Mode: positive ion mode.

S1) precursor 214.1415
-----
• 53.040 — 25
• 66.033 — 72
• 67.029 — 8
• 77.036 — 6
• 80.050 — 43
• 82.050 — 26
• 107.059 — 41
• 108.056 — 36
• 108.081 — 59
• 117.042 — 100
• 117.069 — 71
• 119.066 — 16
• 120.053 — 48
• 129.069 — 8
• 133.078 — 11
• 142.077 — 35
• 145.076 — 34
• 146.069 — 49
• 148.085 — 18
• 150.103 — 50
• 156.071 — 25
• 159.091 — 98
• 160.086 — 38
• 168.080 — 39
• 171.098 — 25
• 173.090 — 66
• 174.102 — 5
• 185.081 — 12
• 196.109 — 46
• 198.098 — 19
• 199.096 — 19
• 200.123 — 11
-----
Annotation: Low-mass fragments fit 66.033 C4H4N+. It comes off at 14.2 min.

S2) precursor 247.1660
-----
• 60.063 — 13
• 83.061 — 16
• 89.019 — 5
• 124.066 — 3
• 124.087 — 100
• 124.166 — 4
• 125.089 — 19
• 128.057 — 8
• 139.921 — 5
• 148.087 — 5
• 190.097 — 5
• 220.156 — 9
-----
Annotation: Tentative composition C12H19N6+. This scan alone may not settle the call. It comes off at 14.3 min.

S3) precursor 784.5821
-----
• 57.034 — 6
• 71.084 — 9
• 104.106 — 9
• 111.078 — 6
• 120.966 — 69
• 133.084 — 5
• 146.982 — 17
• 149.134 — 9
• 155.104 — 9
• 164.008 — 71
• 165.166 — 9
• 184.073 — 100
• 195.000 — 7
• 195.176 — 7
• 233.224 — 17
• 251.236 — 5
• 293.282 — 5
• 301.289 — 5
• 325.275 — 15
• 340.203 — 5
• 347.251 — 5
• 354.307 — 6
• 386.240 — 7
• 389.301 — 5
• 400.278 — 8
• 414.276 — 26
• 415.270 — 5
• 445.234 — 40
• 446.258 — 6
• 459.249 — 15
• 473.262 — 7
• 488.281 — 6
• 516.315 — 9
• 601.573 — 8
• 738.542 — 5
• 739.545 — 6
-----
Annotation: Tentative composition C44H83NO8P+. It comes off at 14.4 min.

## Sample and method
Species: Tunicata
Mass spectrometer: 6545 Q-TOF LC/MS
Preparation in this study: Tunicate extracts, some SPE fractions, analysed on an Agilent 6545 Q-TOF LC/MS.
Material: tunicate
Method: Agilent 6545 Q-TOF LC/MS
Data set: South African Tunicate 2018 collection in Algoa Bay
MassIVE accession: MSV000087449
